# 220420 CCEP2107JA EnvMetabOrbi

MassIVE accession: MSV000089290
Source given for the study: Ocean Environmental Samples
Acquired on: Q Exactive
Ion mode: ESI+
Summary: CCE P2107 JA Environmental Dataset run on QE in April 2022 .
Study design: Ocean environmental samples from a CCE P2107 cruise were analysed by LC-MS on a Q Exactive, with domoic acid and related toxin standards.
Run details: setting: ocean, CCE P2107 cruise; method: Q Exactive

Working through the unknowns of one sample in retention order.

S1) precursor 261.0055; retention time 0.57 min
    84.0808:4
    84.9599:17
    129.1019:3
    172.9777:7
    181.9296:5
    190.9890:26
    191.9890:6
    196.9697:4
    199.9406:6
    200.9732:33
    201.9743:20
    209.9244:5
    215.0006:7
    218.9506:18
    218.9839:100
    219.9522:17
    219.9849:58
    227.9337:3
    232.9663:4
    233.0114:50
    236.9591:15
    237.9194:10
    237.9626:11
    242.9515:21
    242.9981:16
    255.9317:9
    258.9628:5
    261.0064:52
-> Likely inorganic or metal-containing ion.

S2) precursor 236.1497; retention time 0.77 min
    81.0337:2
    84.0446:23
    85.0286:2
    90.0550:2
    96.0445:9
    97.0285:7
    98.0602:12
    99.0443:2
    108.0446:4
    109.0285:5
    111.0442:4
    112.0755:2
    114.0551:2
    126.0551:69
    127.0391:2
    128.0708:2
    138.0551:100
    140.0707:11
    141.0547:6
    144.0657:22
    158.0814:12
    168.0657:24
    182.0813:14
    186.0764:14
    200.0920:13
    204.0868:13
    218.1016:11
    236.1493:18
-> Formula: undetermined. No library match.

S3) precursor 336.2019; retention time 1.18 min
    83.0495:4
    83.0858:8 (C6H11+)
    84.0446:4
    84.0810:3
    95.0492:2
    99.0442:3
    100.1122:71 (C6H14N+)
    110.0602:2
    111.0443:2
    114.0555:2
    126.0550:4 (C6H8NO2+)
    128.0710:2
    138.0549:2
    144.1021:15 (C7H14NO2+)
    149.0601:3
    162.1127:100 (C7H16NO3+)
    170.0810:3
    176.1283:4 (C8H18NO3+)
    180.1021:3
    204.0869:2
    273.1467:3
    283.1143:2
    291.1301:2
    304.1758:49 (C14H26NO6+ loss of CH4O)
    318.1013:3
    318.1389:6
    318.1771:2
    319.1286:5
-> Tentative composition C15H30NO7+.

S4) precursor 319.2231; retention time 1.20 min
    83.0858:9 (C6H11+)
    100.1122:100 (C6H14N+)
    111.0440:2
    126.0554:2
    170.0814:4
    188.0918:4 (C8H14NO4+)
    202.1076:1
    301.1202:1
-> Tentative composition C15H31N2O5+. Another ion of the same compound would help confirm this.

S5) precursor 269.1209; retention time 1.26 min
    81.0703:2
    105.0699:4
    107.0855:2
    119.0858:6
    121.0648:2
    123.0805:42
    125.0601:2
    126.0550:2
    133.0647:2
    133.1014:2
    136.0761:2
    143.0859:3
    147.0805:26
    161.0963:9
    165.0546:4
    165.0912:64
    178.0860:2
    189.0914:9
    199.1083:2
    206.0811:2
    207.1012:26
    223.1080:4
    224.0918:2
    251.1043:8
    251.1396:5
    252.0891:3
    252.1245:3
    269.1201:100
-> Fragments with one fitting formula: 165.0912 C10H13O2+, 123.0805 C8H11O+, 119.0858 C9H11+, 105.0699 C8H9+. Candidate ion formulas, none certain: C14H21O3S+ (74% of fragment height). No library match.

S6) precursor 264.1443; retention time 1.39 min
    83.0493:5 (C5H7O+)
    84.0446:8 (C4H6NO+)
    85.0286:4 (C4H5O2+)
    86.0602:2
    98.0600:6 (C5H8NO+)
    104.0710:3
    110.0602:4
    111.0442:7 (C6H7O2+)
    126.0551:12 (C6H8NO2+)
    128.0707:7 (C6H10NO2+)
    129.0546:2
    134.0813:2
    138.0549:2
    140.0708:7 (C7H10NO2+)
    142.0867:3
    144.0657:100 (C6H10NO3+)
    146.0811:5 (C6H12NO3+)
    155.0346:3
    169.0493:3
    170.0816:4
    190.0712:13 (C7H12NO5+ loss of C4H10O)
    196.0968:9 (C10H14NO3+ loss of CH8O3)
    202.1237:2
    214.1084:4
    218.1181:3
    229.0707:2
    232.1175:11 (C10H18NO5+ loss of CH4O)
    246.1128:7
-> Likely formula C11H21NO6 ([M+H]+, ion C11H22NO6+).

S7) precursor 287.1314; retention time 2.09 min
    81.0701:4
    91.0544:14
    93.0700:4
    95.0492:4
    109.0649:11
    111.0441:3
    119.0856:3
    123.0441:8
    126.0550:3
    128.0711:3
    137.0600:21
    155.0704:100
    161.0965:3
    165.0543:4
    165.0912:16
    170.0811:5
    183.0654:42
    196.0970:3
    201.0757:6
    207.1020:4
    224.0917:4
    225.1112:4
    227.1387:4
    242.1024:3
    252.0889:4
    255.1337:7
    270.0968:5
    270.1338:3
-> Candidate ion formulas, none certain: C14H23O4S+ (69% of fragment height). Top candidate: [M+H]+ of C14H22O4S. Under C14H23O4S+: fragments: 207.1020 C12H15O3+, 183.0654 C9H11O4+, 165.0912 C10H13O2+, 165.0543 C9H9O3+, 155.0704 C8H11O3+, 137.0600 C8H9O2+, 123.0441 C7H7O2+, 109.0649 C7H9O+, 95.0492 C6H7O+, 91.0544 C7H7+, 81.0701 C6H9+. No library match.

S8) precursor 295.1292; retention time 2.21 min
    86.0967:5 (C5H12N+)
    124.0759:3 (C7H10NO+)
    126.0554:3 (C6H8NO2+)
    138.0917:3 (C8H12NO+)
    140.0703:5 (C7H10NO2+)
    166.0861:3 (C9H12NO2+)
    179.0567:19
    180.0405:16
    189.0885:3
    190.0862:3 (C11H12NO2+)
    206.1182:3 (C12H16NO2+ loss of C2H3NO3)
    231.1141:10
    232.0972:6 (C13H14NO3+ loss of CH5NO2)
    233.0953:3
    233.1290:8 (C13H17N2O2+ loss of CH2O3)
    235.1087:6 (C12H15N2O3+ loss of C2H4O2)
    249.1243:14 (C13H17N2O3+ loss of CH2O2)
    250.1055:4
    250.1442:5
    259.1081:7 (C14H15N2O3+ loss of 2 H2O)
    260.0911:3 (C14H14NO4+ loss of H2O + NH3)
    263.1032:8 (C13H15N2O4+ loss of CH4O)
    277.0824:5
    277.1184:44 (C14H17N2O4+ loss of H2O)
    277.1532:4
    278.1028:11 (C14H16NO5+ loss of NH3)
    278.1479:4
    295.1300:100 (C14H19N2O5+ precursor)
-> Tentative composition C14H19N2O5+.
